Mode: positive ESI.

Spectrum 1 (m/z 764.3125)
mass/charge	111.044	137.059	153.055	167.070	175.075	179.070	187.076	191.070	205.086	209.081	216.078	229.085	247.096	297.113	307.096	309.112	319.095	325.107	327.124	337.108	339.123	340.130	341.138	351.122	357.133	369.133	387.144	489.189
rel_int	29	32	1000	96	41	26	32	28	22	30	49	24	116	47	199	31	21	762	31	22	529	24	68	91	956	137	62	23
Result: Tentatively COc1cc(C(O)C(CO)Oc2c(OC)cc(C3Oc4c(OC)cc(C=CCO)cc4C3COC3OC(CO)C(O)C(O)C3O)cc2OC)ccc1O or a related isomer (C37H46O16, [M+NH4]+). Likely class: 2-arylbenzofuran flavonoids. Eluted at 285 s.
Candidates for C37H46O16 [M+NH4]+, with the chance of each: 0.13 COc1cc(C(O)C(CO)Oc2c(OC)cc(C3Oc4c(OC)cc(C=CCO)cc4C3COC3OC(CO)C(O)C(O)C3O)cc2OC)ccc1O; 0.03 COc1cc(C(O)C(CO)Oc2c(OC)cc(C3Oc4c(OC)cc(C=CCO)cc4C3CO)cc2OC)ccc1OC1OC(CO)C(O)C(O)C1O (in silico); 0.84 not listed
Annotated peaks: 387.144 C21H23O7+; 369.133 C21H21O6+; 357.133 C20H21O6+; 351.122 C21H19O5+; 341.138 C20H21O5+; 339.123 C20H19O5+; 325.107 C19H17O5+; 307.096 C19H15O4+; 297.113 C18H17O4+; 247.096 C14H15O4+; 175.075 C11H11O2+; 167.070 C9H11O3+; 153.055 C8H9O3+

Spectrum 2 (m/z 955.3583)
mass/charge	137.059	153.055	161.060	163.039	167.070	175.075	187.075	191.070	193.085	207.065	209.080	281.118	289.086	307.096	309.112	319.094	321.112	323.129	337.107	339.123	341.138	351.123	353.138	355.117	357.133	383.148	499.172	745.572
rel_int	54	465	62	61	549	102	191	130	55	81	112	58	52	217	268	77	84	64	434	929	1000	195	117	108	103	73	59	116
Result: Likely formula C48H58O20 ([M+H]+, ion C48H59O20+). Eluted at 295 s.
Annotated peaks: 353.138 C21H21O5+; 351.123 C21H19O5+; 341.138 C20H21O5+; 339.123 C20H19O5+; 337.107 C20H17O5+; 323.129 C20H19O4+; 321.112 C20H17O4+; 309.112 C19H17O4+; 307.096 C19H15O4+; 289.086 C19H13O3+; 281.118 C18H17O3+; 209.080 C11H13O4+; 207.065 C11H11O4+; 193.085 C11H13O3+; 191.070 C11H11O3+; 187.075 C12H11O2+; 175.075 C11H11O2+; 167.070 C9H11O3+; 163.039 C9H7O3+; 161.060 C10H9O2+; 153.055 C8H9O3+; 137.059 C8H9O2+

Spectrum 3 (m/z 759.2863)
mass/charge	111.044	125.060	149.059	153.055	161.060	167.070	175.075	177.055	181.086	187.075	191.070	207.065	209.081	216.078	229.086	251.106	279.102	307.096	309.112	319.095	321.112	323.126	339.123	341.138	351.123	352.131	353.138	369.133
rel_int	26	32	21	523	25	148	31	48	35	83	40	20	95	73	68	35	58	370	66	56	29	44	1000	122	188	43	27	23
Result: Tentative composition C38H47O16+. Eluted at 286 s.
Annotated peaks: 351.123 C21H19O5+; 341.138 C20H21O5+; 339.123 C20H19O5+; 309.112 C19H17O4+; 307.096 C19H15O4+; 279.102 C18H15O3+; 229.086 C14H13O3+; 209.081 C11H13O4+; 187.075 C12H11O2+; 177.055 C10H9O3+; 167.070 C9H11O3+; 153.055 C8H9O3+

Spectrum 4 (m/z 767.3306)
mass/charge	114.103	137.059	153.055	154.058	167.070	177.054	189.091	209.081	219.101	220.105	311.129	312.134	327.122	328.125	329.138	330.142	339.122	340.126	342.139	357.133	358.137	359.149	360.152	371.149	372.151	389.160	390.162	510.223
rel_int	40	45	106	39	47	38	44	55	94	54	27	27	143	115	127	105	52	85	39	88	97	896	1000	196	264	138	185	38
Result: Likely formula C37H48O16 ([M+NH4]+, ion C37H52NO16+). The selected precursor is its M+1 isotope peak. Eluted at 286 s.

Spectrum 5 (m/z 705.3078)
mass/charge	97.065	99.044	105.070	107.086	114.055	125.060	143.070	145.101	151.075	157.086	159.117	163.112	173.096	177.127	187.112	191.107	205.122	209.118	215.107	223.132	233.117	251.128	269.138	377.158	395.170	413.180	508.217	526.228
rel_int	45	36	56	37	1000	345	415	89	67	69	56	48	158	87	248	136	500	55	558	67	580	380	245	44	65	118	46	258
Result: Fragments with one fitting formula: 159.117 C12H15+, 157.086 C8H13O3+, 145.101 C11H13+, 143.070 C7H11O3+, 125.060 C7H9O2+, 114.055 C5H8NO2+, 105.070 C8H9+. Formula candidates: C31H49N2O16+, score 0.42. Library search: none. Eluted at 293 s.

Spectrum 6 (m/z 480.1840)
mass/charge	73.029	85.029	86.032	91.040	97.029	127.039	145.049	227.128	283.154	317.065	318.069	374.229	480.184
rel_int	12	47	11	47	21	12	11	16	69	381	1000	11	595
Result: No confident formula. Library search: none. Eluted at 288 s.

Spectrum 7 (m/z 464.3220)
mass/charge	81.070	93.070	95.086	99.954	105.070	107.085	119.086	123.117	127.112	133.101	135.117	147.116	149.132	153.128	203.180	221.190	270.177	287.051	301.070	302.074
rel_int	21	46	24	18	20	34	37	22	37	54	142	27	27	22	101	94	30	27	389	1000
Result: Ion formula C23H46NO8+; adduct and structure open. A better scan would help confirm this. Some main peaks are unassigned, so the spectrum may be mixed. Eluted at 293 s.

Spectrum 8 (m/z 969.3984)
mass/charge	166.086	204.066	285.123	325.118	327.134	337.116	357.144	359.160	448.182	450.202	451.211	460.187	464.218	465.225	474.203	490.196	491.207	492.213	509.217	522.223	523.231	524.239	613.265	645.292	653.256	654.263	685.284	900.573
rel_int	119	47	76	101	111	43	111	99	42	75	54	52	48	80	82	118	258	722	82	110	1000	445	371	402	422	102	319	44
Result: Likely formula C47H60N4O18 ([M+H]+, ion C47H61N4O18+). Likely class: Tetrapyrroles and derivatives. A better scan would help confirm this. Eluted at 293 s.
Annotated peaks: 685.284 C31H45N2O15+; 653.256 C30H41N2O14+; 645.292 C35H41N4O8+; 509.217 C29H33O8+; 492.213 C27H30N3O6+; 491.207 C29H31O7+; 490.196 C27H28N3O6+; 474.203 C27H28N3O5+; 465.225 C23H33N2O8+; 464.218 C26H30N3O5+; 460.187 C26H26N3O5+; 450.202 C25H28N3O5+; 359.160 C19H23N2O5+; 357.144 C19H21N2O5+; 327.134 C18H19N2O4+; 325.118 C18H17N2O4+; 285.123 C16H17N2O3+; 204.066 C11H10NO3+; 166.086 C9H12NO2+

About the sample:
Species: Kerria japonica
Mass spectrometer: Orbitrap Fusion
Study design: Methanolic extracts of three plant species known to produce the moroidin peptide were analysed by mass spectrometry. The design compares different species and tissues rather than treatments.
Preparation in this study: Methanolic extracts of plant tissue analysed on an Orbitrap Fusion mass spectrometer.
Method: Orbitrap Fusion
Extract: methanol
Material: leaf
Project: Moroidin producing plant extracts
